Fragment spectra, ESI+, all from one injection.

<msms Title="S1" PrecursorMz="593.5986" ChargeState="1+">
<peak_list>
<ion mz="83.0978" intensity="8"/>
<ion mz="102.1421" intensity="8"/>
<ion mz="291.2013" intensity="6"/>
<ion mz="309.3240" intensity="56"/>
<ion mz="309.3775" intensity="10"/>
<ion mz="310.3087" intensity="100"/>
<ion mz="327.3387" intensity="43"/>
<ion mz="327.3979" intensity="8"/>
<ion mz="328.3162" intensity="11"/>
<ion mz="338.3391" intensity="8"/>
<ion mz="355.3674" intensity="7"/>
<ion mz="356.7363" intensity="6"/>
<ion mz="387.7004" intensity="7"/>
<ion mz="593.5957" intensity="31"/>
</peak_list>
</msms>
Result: C38H77N2O2+; most likely C38H76N2O2 as [M+H]+. No structure assigned. Class: Fatty Acyls. Retention 9.1 min.
Chance of each structure for C38H76N2O2 [M+H]+: 0.45 CCCCCCCCCCCCCCCCCC(=O)NCCNC(=O)CCCCCCCCCCCCCCCCC; 0.05 CC(C)CCCCCCCCCCCCCCC(=O)NCCNC(=O)CCCCCCCCCCCCCCC(C)C; 0.50 not listed
Peak formulas, by exact mass: 309.3240 C20H41N2+; 310.3087 C20H40NO+; 338.3391 C22H44NO+; 355.3674 C22H47N2O+; 593.5957 C38H77N2O2+ (precursor)

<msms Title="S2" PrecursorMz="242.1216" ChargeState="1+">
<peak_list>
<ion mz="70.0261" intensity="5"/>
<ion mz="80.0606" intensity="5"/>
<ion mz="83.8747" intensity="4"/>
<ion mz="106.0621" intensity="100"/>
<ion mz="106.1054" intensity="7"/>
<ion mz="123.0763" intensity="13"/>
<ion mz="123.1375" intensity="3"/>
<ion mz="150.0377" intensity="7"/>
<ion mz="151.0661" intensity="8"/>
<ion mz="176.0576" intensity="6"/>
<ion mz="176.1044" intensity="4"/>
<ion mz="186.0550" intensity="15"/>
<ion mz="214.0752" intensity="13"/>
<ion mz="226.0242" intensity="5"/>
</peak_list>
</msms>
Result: Ion formula probably C12H20NO2S+. A better scan would help confirm this. Some main peaks are unassigned, so the spectrum may be mixed. Retention 9.2 min.

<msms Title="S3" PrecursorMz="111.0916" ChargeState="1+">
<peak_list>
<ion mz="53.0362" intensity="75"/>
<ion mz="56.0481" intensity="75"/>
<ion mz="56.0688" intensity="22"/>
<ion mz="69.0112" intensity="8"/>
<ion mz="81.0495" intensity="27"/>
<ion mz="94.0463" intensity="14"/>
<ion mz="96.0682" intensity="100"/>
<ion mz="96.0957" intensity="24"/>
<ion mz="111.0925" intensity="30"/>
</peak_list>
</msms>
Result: The ion is C6H11N2+. Retention 9.2 min.

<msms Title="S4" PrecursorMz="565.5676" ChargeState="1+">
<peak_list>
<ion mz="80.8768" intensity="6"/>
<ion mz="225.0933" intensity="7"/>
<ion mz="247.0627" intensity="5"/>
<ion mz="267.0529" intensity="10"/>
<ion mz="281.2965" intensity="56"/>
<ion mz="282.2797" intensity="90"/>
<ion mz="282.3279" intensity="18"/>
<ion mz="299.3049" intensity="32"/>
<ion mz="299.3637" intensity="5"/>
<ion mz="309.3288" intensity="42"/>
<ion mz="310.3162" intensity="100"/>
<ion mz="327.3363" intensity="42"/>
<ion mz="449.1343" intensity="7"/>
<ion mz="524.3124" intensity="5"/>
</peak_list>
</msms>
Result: Ion formula probably C36H73N2O2+. A better scan would help confirm this. Retention 9.4 min.

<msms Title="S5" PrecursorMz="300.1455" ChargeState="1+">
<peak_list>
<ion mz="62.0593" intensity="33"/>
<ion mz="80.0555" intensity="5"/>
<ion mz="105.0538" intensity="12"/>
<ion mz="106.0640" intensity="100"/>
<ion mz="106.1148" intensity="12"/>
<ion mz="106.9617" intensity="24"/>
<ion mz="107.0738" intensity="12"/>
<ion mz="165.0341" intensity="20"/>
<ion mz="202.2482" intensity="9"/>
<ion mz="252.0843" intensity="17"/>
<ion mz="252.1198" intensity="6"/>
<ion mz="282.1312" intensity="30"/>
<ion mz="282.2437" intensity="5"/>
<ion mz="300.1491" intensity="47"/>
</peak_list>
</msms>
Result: Tentative formulas, best first: C14H22NO6+ (score 0.86, explains 46%). If right, neutral C14H21NO6, [M+H]+. Under C14H22NO6+: fragments: 282.1312 C14H20NO5+, 106.0640 C7H8N+, 105.0538 C4H9O3+, 62.0593 C2H8NO+. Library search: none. Retention 9.4 min.

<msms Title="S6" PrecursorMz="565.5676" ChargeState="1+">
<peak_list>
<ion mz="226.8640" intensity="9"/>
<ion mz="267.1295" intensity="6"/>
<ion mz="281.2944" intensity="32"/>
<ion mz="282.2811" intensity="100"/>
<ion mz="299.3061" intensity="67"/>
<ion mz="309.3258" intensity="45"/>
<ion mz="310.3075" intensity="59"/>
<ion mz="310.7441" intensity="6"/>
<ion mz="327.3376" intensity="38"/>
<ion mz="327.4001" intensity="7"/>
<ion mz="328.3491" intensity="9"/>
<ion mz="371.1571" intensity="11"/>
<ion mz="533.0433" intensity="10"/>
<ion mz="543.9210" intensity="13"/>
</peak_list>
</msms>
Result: The ion is C36H73N2O2+. A better scan would help confirm this. Retention 9.5 min.

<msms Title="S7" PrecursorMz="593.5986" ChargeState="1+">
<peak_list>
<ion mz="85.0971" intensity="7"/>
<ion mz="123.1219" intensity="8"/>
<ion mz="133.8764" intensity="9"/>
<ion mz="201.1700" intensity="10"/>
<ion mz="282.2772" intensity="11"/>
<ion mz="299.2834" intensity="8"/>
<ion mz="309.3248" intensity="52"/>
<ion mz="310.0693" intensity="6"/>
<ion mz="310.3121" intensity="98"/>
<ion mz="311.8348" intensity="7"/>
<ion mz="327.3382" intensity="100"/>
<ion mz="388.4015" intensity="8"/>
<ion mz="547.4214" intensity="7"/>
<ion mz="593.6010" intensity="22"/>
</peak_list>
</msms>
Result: Ion formula probably C38H77N2O2+. A better scan would help confirm this. Retention 9.5 min.
Chance of each structure for C38H76N2O2 [M+H]+: 0.28 CCCCCCCCCCCCCCCCCC(=O)NCCNC(=O)CCCCCCCCCCCCCCCCC; 0.10 CC(C)CCCCCCCCCCCCCCC(=O)NCCNC(=O)CCCCCCCCCCCCCCC(C)C; 0.62 not listed
Peak formulas, by exact mass: 282.2772 C18H36NO+; 309.3248 C20H41N2+; 327.3382 C20H43N2O+; 593.6010 C38H77N2O2+ (precursor)

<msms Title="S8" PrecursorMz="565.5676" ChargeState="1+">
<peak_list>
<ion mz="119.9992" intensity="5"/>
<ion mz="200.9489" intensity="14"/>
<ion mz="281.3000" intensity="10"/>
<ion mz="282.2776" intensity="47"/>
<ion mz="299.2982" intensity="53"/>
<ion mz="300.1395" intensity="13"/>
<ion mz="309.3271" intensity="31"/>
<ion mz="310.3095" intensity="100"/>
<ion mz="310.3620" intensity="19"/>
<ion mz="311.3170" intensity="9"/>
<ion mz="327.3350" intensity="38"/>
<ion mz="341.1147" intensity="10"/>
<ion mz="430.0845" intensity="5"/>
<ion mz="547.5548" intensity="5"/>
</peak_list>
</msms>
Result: Ion formula probably C36H73N2O2+. A better scan would help confirm this. Retention 9.7 min.
Chance of each structure for C36H72N2O2 [M+H]+: 0.16 N-[2-(hexadecanoylamino)ethyl]octadecanamide, CCCCCCCCCCCCCCCCCC(=O)NCCNC(=O)CCCCCCCCCCCCCCC; 0.09 N-[4-(hexadecanoylamino)butyl]hexadecanamide, CCCCCCCCCCCCCCCC(=O)NCCCCNC(=O)CCCCCCCCCCCCCCC; 0.03 2-[2-(octadecanoylamino)ethyl]hexadecanamide, CCCCCCCCCCCCCCCCCC(=O)NCCC(CCCCCCCCCCCCCC)C(N)=O; 0.72 not listed
Peak formulas, by exact mass: 282.2776 C18H36NO+; 309.3271 C20H41N2+; 310.3095 C20H40NO+; 327.3350 C20H43N2O+; 547.5548 C36H71N2O+ (loss of H2O)

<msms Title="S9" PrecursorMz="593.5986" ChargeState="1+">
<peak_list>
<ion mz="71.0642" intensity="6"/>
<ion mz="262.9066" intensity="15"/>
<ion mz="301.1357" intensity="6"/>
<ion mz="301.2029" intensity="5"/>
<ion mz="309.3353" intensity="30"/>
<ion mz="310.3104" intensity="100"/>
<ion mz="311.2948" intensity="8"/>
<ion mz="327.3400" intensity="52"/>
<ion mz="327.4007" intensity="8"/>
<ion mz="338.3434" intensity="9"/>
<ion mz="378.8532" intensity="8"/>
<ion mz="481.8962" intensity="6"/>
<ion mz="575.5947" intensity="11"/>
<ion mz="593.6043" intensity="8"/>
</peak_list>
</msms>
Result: C38H77N2O2+; most likely C38H76N2O2 as [M+H]+. No structure assigned. Retention 9.7 min.

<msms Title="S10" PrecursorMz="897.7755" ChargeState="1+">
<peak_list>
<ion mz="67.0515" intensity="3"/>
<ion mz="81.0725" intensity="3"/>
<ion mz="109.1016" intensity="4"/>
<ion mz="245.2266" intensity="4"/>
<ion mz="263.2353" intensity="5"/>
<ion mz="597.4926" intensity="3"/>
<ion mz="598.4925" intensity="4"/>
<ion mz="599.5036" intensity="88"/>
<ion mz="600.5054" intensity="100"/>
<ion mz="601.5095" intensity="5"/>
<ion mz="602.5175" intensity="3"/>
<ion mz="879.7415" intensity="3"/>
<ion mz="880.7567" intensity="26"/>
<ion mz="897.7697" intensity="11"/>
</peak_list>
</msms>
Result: The ion is C57H102NO6+. What was isolated is the M+1 isotope of that ion. Retention 9.8 min.

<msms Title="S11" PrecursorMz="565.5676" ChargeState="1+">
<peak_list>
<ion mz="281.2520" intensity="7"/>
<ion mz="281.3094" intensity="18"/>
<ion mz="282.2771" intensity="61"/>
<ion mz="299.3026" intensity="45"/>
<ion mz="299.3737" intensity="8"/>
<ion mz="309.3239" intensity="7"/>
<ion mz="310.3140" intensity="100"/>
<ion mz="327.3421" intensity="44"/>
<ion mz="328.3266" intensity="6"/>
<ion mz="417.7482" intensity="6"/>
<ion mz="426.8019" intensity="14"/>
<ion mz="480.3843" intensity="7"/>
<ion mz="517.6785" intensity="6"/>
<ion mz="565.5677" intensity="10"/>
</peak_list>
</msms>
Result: The ion is C36H73N2O2+. A better scan would help confirm this. Some main peaks are unassigned, so the spectrum may be mixed. Retention 9.9 min.

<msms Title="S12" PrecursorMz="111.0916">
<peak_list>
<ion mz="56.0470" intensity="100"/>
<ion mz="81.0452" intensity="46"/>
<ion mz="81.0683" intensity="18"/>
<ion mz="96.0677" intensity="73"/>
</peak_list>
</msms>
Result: Ion formula probably C6H11N2+. A better scan would help confirm this. Retention 9.9 min.
Peak formulas, by exact mass: 81.0452 C4H5N2+ (loss of C2H6)

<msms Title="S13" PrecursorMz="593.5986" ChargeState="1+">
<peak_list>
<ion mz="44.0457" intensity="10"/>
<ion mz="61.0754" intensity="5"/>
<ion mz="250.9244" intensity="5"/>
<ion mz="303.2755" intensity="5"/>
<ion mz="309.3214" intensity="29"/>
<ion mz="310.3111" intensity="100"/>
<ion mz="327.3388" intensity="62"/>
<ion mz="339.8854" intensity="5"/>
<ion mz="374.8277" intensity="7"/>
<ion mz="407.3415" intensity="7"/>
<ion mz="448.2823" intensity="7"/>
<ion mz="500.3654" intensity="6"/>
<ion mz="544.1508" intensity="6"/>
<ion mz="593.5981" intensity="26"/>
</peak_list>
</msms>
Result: Tentatively CCCCCCCCCCCCCCCCCC(=O)NCCNC(=O)CCCCCCCCCCCCCCCCC or a related isomer (C38H76N2O2, [M+H]+). Retention 9.9 min.

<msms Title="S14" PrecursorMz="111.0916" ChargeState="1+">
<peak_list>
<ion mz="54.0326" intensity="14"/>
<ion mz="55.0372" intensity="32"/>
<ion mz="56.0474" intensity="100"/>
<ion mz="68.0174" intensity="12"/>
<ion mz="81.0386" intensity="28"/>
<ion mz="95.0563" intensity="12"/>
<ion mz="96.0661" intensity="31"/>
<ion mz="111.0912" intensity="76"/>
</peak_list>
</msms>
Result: Ion formula probably C6H11N2+. A better scan would help confirm this. Some main peaks are unassigned, so the spectrum may be mixed. Retention 10.0 min.

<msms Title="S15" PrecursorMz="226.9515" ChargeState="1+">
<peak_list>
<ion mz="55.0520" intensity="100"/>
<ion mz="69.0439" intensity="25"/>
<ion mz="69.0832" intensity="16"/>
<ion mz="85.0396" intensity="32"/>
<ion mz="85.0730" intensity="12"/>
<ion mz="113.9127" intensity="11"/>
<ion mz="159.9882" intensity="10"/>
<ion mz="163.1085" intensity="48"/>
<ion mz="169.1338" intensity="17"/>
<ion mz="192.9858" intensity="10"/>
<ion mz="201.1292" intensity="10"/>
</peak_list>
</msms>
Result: Formula: undetermined. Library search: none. Retention 10.1 min.

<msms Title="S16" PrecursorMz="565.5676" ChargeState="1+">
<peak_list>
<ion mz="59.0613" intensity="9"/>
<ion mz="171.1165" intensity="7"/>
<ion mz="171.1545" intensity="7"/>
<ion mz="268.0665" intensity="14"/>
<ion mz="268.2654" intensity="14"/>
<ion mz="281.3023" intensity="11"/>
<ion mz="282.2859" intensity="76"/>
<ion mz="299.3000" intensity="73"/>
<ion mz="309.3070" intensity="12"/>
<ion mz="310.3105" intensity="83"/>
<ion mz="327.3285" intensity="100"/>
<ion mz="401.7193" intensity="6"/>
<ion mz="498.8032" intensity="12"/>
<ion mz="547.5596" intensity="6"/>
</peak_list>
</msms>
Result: Ion formula probably C36H73N2O2+. Retention 10.2 min.

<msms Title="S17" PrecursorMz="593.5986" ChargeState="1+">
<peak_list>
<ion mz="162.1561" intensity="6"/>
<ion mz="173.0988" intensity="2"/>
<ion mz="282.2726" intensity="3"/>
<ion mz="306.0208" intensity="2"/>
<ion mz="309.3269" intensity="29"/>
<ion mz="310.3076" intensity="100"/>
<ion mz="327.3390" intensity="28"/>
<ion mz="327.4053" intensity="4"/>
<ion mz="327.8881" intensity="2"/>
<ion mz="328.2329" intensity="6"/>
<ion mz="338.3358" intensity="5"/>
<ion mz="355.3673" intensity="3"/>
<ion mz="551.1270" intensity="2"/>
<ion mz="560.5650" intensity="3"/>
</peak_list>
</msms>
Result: Ion formula probably C38H77N2O2+. A better scan would help confirm this. Retention 10.2 min.

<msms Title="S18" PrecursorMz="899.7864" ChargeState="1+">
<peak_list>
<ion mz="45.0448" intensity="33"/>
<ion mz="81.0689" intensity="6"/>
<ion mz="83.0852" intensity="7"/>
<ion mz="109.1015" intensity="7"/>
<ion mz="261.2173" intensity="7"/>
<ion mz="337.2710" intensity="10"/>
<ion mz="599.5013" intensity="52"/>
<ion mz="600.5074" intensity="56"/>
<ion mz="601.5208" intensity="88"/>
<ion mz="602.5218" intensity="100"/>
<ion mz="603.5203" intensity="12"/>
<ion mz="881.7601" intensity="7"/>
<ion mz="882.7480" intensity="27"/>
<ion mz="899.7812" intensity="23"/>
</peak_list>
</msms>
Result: The ion is C57H104NO6+. Class: Glycerolipids. What was isolated is the M+1 isotope of that ion. Retention 10.2 min.

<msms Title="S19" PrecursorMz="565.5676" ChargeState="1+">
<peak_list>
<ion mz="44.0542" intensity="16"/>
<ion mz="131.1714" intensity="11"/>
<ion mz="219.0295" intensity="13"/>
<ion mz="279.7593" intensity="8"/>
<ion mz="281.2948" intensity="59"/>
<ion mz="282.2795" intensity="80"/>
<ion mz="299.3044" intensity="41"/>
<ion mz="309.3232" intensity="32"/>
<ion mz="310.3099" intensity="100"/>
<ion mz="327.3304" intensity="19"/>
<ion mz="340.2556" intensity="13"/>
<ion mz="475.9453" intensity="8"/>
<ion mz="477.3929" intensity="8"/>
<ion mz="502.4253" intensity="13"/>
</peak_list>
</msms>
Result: [M+H]+ of C36H72N2O2; probably N-[2-(hexadecanoylamino)ethyl]octadecanamide, CCCCCCCCCCCCCCCCCC(=O)NCCNC(=O)CCCCCCCCCCCCCCC or a near isomer. Class: Fatty Acyls. A better scan would help confirm this. Retention 10.3 min.
Chance of each structure for C36H72N2O2 [M+H]+: 0.74 N-[2-(hexadecanoylamino)ethyl]octadecanamide, CCCCCCCCCCCCCCCCCC(=O)NCCNC(=O)CCCCCCCCCCCCCCC; 0.26 not listed
Peak formulas, by exact mass: 281.2948 C18H37N2+; 282.2795 C18H36NO+; 299.3044 C18H39N2O+; 310.3099 C20H40NO+

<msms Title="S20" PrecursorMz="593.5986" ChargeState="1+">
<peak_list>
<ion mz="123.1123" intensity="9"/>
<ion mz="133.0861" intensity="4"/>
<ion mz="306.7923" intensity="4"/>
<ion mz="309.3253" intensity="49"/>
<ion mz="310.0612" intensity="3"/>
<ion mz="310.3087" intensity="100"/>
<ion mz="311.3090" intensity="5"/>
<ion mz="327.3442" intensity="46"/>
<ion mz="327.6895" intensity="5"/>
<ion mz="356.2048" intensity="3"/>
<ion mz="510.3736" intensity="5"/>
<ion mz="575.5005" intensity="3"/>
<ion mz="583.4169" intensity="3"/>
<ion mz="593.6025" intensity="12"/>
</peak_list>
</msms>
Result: Tentatively CCCCCCCCCCCCCCCCCC(=O)NCCNC(=O)CCCCCCCCCCCCCCCCC or a related isomer (C38H76N2O2, [M+H]+). Class: Fatty Acyls. Retention 10.3 min.
Chance of each structure for C38H76N2O2 [M+H]+: 0.68 CCCCCCCCCCCCCCCCCC(=O)NCCNC(=O)CCCCCCCCCCCCCCCCC; 0.32 not listed
Peak formulas, by exact mass: 309.3253 C20H41N2+; 310.3087 C20H40NO+; 593.6025 C38H77N2O2+ (precursor)

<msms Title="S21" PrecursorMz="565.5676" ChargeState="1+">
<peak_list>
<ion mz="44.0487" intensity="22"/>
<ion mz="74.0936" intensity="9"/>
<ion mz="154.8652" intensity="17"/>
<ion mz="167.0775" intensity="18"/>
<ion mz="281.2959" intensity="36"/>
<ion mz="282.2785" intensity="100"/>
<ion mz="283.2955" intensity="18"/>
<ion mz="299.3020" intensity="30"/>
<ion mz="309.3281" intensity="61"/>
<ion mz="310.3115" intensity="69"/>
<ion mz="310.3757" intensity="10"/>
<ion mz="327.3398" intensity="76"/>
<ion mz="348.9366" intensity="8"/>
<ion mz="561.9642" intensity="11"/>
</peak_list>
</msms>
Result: The ion is C36H73N2O2+. A better scan would help confirm this. Retention 10.5 min.

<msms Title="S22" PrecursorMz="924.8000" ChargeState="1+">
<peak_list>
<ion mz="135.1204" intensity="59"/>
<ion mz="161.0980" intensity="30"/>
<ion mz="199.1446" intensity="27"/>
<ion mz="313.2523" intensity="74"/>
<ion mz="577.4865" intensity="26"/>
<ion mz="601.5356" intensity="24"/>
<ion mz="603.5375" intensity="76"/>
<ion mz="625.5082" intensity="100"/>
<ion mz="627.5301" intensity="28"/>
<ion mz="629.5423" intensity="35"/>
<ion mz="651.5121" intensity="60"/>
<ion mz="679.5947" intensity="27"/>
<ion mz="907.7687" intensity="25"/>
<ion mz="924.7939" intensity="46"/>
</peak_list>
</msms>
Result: The ion is C59H106NO6+. Retention 10.5 min.

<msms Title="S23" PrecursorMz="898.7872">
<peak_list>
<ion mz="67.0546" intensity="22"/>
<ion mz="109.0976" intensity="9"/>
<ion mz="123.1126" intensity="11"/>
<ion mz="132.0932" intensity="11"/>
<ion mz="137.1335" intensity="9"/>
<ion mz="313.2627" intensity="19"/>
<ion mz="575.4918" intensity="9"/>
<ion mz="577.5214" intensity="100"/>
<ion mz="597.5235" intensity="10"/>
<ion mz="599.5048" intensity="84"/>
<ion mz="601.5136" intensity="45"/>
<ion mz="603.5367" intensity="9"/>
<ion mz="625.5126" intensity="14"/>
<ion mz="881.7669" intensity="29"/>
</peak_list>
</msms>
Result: The ion is C57H104NO6+. Class: Glycerolipids. A better scan would help confirm this. Retention 10.5 min.
Peak formulas, by exact mass: 67.0546 C5H7+; 132.0932 C10H12+•; 597.5235 C40H69O3+; 599.5048 C39H67O4+; 601.5136 C39H69O4+; 603.5367 C39H71O4+

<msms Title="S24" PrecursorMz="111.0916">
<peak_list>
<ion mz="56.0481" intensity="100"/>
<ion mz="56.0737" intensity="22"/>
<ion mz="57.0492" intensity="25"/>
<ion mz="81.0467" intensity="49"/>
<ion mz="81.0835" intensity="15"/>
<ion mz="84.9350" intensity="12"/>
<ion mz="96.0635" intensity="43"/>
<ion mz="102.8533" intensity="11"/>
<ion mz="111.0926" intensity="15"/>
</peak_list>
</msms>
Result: The ion is C6H11N2+. Some main peaks are unassigned, so the spectrum may be mixed. Retention 10.7 min.

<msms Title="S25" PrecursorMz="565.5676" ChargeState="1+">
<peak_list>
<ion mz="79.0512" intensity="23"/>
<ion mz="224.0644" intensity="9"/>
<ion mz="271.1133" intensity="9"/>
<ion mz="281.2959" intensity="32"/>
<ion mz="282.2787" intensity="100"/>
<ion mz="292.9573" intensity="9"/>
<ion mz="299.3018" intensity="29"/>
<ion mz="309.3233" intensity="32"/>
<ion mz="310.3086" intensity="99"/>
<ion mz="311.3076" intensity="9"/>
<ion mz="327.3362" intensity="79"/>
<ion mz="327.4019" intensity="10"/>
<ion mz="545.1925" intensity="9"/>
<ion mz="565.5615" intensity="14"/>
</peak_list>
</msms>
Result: Ion formula probably C36H73N2O2+. The call may need more than this one scan. Retention 10.8 min.
Chance of each structure for C36H72N2O2 [M+H]+: 0.11 N-[2-(hexadecanoylamino)ethyl]octadecanamide, CCCCCCCCCCCCCCCCCC(=O)NCCNC(=O)CCCCCCCCCCCCCCC; 0.05 CCCCCCCCCCCCCCCC(=O)NCCN(CC)C(=O)CCCCCCCCCCCCCCC (in silico); 0.84 not listed
Peak formulas, by exact mass: 281.2959 C18H37N2+; 282.2787 C18H36NO+; 310.3086 C20H40NO+; 327.3362 C20H43N2O+; 565.5615 C36H73N2O2+ (precursor)

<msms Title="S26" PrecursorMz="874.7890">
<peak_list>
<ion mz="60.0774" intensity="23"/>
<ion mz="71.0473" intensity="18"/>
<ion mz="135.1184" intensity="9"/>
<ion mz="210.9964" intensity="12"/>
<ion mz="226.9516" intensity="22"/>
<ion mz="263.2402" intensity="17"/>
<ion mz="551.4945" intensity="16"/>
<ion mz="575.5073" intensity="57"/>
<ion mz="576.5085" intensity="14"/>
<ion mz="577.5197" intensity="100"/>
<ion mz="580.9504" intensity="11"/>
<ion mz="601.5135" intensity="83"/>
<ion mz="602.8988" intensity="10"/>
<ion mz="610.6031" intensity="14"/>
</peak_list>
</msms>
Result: The ion is C55H104NO6+. Retention 10.8 min.

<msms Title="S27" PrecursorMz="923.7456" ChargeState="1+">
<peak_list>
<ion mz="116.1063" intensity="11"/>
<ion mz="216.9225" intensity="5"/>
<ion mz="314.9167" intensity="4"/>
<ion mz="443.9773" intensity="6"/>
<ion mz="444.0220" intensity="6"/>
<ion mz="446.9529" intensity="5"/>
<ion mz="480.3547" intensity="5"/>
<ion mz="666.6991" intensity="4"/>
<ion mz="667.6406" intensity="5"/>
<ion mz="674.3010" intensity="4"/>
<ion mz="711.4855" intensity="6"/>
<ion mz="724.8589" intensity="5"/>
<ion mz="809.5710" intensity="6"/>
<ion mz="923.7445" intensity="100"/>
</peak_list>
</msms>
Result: The ion is C57H104KO6+. Another ion of the same compound would help confirm this. Retention 11.1 min.

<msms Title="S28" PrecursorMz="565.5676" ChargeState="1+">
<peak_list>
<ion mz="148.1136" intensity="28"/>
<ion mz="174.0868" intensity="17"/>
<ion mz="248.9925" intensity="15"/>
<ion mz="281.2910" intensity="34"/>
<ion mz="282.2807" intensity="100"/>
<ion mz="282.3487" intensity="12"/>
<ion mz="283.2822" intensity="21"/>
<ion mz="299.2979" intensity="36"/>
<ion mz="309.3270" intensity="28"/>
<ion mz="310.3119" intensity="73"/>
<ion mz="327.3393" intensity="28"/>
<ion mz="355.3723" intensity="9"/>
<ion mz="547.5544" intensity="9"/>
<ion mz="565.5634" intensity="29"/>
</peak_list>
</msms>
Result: Ion formula probably C36H73N2O2+. The call may need more than this one scan. Retention 11.2 min.

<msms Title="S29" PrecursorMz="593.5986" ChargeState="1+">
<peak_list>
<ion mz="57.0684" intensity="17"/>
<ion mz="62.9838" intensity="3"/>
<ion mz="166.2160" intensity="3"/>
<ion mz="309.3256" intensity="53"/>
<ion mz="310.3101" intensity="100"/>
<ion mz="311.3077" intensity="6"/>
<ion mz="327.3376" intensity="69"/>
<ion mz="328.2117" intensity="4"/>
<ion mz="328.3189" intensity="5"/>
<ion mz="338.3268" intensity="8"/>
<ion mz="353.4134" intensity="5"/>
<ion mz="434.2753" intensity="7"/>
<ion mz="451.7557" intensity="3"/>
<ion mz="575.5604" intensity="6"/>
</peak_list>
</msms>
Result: Tentatively CCCCCCCCCCCCCCCCCC(=O)NCCNC(=O)CCCCCCCCCCCCCCCCC or a related isomer (C38H76N2O2, [M+H]+). Class: Fatty Acyls. Retention 11.3 min.
Chance of each structure for C38H76N2O2 [M+H]+: 0.42 CCCCCCCCCCCCCCCCCC(=O)NCCNC(=O)CCCCCCCCCCCCCCCCC; 0.58 not listed
Peak formulas, by exact mass: 309.3256 C20H41N2+; 310.3101 C20H40NO+; 327.3376 C20H43N2O+; 328.3189 C20H42NO2+; 353.4134 C25H53+

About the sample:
Organism or sample type: Canis lupus familiaris
Method: LC-QTOF CSH column, positive mode, MS/MS
Material: colon contents (pooled)
Project: Metabolomics Workbench ST000328 - GNPS - Primary metabolites at different points along dog gastrointestinal tract (CSH chromatography)
Tags: Metabolomics Workbench, ST000328, Metabolomics
